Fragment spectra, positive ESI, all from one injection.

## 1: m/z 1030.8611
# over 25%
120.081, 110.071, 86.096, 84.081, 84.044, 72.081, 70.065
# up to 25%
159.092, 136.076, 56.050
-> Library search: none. No formula scored well. Small ions: 136.076 C8H10NO+, 120.081 C8H10N+, 110.071 C5H8N3+, 86.096 C5H12N+, 84.081 C5H10N+, 84.044 C4H6NO+, 72.081 C4H10N+, 70.065 C4H8N+, 56.050 C3H6N+. Commonly read as 136.076 (tyrosine immonium), 120.081 (phenylalanine immonium), 110.071 (histidine immonium), though other structures fit. RT 305 s.

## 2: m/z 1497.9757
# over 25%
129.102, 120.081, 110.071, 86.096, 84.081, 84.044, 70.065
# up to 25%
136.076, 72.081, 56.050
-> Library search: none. No formula scored well. Small ions: 136.076 C8H10NO+, 129.102 C6H13N2O+, 120.081 C8H10N+, 110.071 C5H8N3+, 86.096 C5H12N+, 84.081 C5H10N+, 84.044 C4H6NO+, 72.081 C4H10N+, 70.065 C4H8N+, 56.050 C3H6N+. Commonly read as 136.076 (tyrosine immonium), 120.081 (phenylalanine immonium), 110.071 (histidine immonium), though other structures fit. RT 296 s.

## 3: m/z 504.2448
# over 25%
389.181 [C19H25N4O5+], 226.119 [C10H16N3O3+], 155.081 [C7H11N2O2+], 70.065 [C4H8N+]
# up to 25%
504.246 [precursor], 361.186 [C18H25N4O4+], 136.076 [C8H10NO+], 127.086 [C6H11N2O+], 116.071 [C5H10NO2+], 86.096 [C5H12N+]
-> Tentative composition C24H34N5O7+. RT 204 s.

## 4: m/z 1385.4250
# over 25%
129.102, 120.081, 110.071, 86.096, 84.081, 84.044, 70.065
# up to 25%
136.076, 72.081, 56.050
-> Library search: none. No formula scored well. Small ions: 136.076 C8H10NO+, 129.102 C6H13N2O+, 120.081 C8H10N+, 110.071 C5H8N3+, 86.096 C5H12N+, 84.081 C5H10N+, 84.044 C4H6NO+, 72.081 C4H10N+, 70.065 C4H8N+, 56.050 C3H6N+. Commonly read as 120.081 (phenylalanine immonium), 110.071 (histidine immonium), 86.096 (leucine or isoleucine immonium), though other structures fit. RT 293 s.

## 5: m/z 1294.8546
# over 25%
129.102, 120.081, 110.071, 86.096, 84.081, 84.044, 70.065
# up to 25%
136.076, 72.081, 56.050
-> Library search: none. No formula scored well. Small ions: 136.076 C8H10NO+, 129.102 C6H13N2O+, 120.081 C8H10N+, 110.071 C5H8N3+, 86.096 C5H12N+, 84.081 C5H10N+, 84.044 C4H6NO+, 72.081 C4H10N+, 70.065 C4H8N+, 56.050 C3H6N+. Commonly read as 136.076 (tyrosine immonium), 120.081 (phenylalanine immonium), 110.071 (histidine immonium), though other structures fit. RT 292 s.

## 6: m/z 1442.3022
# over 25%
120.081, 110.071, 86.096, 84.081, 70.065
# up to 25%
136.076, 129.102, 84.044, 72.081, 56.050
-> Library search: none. No formula scored well. Small ions: 136.076 C8H10NO+, 129.102 C6H13N2O+, 120.081 C8H10N+, 110.071 C5H8N3+, 86.096 C5H12N+, 84.081 C5H10N+, 84.044 C4H6NO+, 72.081 C4H10N+, 70.065 C4H8N+, 56.050 C3H6N+. Commonly read as 120.081 (phenylalanine immonium), 110.071 (histidine immonium), 86.096 (leucine or isoleucine immonium), though other structures fit. RT 297 s.

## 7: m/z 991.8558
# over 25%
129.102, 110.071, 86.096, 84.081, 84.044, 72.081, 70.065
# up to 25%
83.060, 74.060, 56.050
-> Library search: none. No formula scored well. Small ions: 129.102 C6H13N2O+, 110.071 C5H8N3+, 86.096 C5H12N+, 84.081 C5H10N+, 84.044 C4H6NO+, 83.060 C4H7N2+, 74.060 C3H8NO+, 72.081 C4H10N+, 70.065 C4H8N+, 56.050 C3H6N+. Commonly read as 110.071 (histidine immonium), 86.096 (leucine or isoleucine immonium), 84.081 (lysine or pipecolate immonium), though other structures fit. RT 251 s.

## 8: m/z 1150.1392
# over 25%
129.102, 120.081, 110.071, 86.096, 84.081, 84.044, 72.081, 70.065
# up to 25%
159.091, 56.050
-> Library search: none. No formula scored well. Small ions: 159.091 C10H11N2+, 129.102 C6H13N2O+, 120.081 C8H10N+, 110.071 C5H8N3+, 86.096 C5H12N+, 84.081 C5H10N+, 84.044 C4H6NO+, 72.081 C4H10N+, 70.065 C4H8N+, 56.050 C3H6N+. Commonly read as 159.091 (tryptophan immonium), 120.081 (phenylalanine immonium), 110.071 (histidine immonium), though other structures fit. RT 305 s.

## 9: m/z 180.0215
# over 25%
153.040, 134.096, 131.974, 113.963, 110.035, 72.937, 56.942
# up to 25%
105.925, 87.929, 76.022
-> Reads as inorganic or metal-containing ion. RT 63 s.

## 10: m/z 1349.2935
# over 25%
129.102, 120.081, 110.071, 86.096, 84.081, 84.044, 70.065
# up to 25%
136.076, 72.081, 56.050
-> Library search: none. No formula scored well. Small ions: 136.076 C8H10NO+, 129.102 C6H13N2O+, 120.081 C8H10N+, 110.071 C5H8N3+, 86.096 C5H12N+, 84.081 C5H10N+, 84.044 C4H6NO+, 72.081 C4H10N+, 70.065 C4H8N+, 56.050 C3H6N+. Commonly read as 136.076 (tyrosine immonium), 120.081 (phenylalanine immonium), 110.071 (histidine immonium), though other structures fit. RT 295 s.

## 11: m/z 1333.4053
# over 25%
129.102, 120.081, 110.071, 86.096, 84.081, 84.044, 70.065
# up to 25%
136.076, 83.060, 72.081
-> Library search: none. No formula scored well. Small ions: 136.076 C8H10NO+, 129.102 C6H13N2O+, 120.081 C8H10N+, 110.071 C5H8N3+, 86.096 C5H12N+, 84.081 C5H10N+, 84.044 C4H6NO+, 83.060 C4H7N2+, 72.081 C4H10N+, 70.065 C4H8N+. Commonly read as 136.076 (tyrosine immonium), 120.081 (phenylalanine immonium), 110.071 (histidine immonium), though other structures fit. RT 287 s.

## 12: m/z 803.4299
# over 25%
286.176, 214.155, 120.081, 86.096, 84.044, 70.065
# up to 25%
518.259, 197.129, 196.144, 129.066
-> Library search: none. No formula scored well. Small ions: 129.066 C5H9N2O2+, 120.081 C8H10N+, 86.096 C5H12N+, 84.044 C4H6NO+, 70.065 C4H8N+. Commonly read as 120.081 (phenylalanine immonium), 86.096 (leucine or isoleucine immonium), 84.044 (glutamate or glutamine fragment), though other structures fit. RT 268 s.

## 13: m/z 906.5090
# over 25%
120.081 [C8H10N+], 86.096 [C5H12N+], 84.081 [C5H10N+], 84.044 [C4H6NO+], 72.081 [C4H10N+], 70.065 [C4H8N+]
# up to 25%
136.076 [C8H10NO+], 129.102 [C6H13N2O+], 110.071 [C5H8N3+], 56.050 [C3H6N+]
-> Tentative composition C46H68N9O10+. Another ion of the same compound would help confirm this. RT 305 s.

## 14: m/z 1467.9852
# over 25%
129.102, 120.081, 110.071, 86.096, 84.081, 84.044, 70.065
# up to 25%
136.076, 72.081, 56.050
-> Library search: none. No formula scored well. Small ions: 136.076 C8H10NO+, 129.102 C6H13N2O+, 120.081 C8H10N+, 110.071 C5H8N3+, 86.096 C5H12N+, 84.081 C5H10N+, 84.044 C4H6NO+, 72.081 C4H10N+, 70.065 C4H8N+, 56.050 C3H6N+. Commonly read as 136.076 (tyrosine immonium), 120.081 (phenylalanine immonium), 110.071 (histidine immonium), though other structures fit. RT 295 s.

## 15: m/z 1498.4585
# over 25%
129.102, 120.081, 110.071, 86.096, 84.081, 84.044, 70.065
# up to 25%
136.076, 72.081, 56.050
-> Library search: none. No formula scored well. Small ions: 136.076 C8H10NO+, 129.102 C6H13N2O+, 120.081 C8H10N+, 110.071 C5H8N3+, 86.096 C5H12N+, 84.081 C5H10N+, 84.044 C4H6NO+, 72.081 C4H10N+, 70.065 C4H8N+, 56.050 C3H6N+. Commonly read as 136.076 (tyrosine immonium), 120.081 (phenylalanine immonium), 110.071 (histidine immonium), though other structures fit. RT 295 s.

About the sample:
Organism or sample type: Mus musculus
Instrument: Q Exactive
Study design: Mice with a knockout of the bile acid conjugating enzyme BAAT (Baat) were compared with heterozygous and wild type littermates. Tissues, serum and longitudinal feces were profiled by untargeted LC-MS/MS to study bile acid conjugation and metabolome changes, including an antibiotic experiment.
Sample: material: cecum; extract: 70% methanol; genotype: Baat knockout
Study: BAAT knockout mouse metabolome
MassIVE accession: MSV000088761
